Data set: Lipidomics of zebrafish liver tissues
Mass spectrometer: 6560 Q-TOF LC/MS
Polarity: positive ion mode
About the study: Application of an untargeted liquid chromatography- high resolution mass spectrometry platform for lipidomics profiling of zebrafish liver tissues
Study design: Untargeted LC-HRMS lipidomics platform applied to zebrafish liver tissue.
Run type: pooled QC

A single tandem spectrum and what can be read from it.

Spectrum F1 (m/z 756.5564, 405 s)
**Strong** 756.550 [precursor]; 184.073 [C5H15NO4P+]
**Weak** 739.621; 697.477 [C39H70O8P+ loss of C3H9N]; 615.534 [C40H71O4+]; 415.042; 231.124 [C14H17NO2+•]
Assignment: Ion formula probably C42H79NO8P+.
